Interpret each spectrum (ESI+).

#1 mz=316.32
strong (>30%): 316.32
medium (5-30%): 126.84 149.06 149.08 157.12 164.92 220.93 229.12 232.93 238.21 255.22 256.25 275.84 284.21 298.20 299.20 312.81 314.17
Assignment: Ion formula probably C19H42NO2+. This scan alone may not settle the call. It comes off at 5.8 min.

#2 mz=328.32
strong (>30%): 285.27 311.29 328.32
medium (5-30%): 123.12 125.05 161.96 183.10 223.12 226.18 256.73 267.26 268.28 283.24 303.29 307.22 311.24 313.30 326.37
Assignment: Assigned ions: 311.29 C20H39O2+, 123.12 C9H15+. Ion formula probably C20H42NO2+. It comes off at 6.9 min.

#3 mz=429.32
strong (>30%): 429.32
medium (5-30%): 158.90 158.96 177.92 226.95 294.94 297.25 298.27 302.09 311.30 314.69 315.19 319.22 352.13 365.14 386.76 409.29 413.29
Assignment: Ion formula probably C22H46NaO6+. Another ion of the same compound would help confirm this. It comes off at 7.1 min.

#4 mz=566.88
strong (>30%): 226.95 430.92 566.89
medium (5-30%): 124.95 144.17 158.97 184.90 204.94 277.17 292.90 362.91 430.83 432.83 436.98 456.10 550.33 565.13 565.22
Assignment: Likely inorganic or metal-containing ion. It comes off at 8.0 min.

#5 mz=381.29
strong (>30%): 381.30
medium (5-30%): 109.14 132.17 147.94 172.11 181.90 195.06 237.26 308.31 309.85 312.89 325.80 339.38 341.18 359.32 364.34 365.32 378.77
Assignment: Ion formula probably C21H42NaO4+. Another ion of the same compound would help confirm this. It comes off at 8.3 min.

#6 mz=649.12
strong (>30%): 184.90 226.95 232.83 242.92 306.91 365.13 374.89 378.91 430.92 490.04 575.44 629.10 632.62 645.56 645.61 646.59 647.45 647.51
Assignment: Likely inorganic or metal-containing ion. It comes off at 8.7 min.

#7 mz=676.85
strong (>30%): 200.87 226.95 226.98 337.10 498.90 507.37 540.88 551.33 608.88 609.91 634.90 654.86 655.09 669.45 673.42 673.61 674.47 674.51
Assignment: Likely inorganic or metal-containing ion. It comes off at 8.7 min.

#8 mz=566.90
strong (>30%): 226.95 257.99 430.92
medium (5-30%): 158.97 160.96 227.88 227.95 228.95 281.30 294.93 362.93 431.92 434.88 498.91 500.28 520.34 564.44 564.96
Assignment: Likely inorganic or metal-containing ion. It comes off at 8.9 min.

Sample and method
Organism: Homo sapiens
Instrument: maXis
Material: skin swab
Data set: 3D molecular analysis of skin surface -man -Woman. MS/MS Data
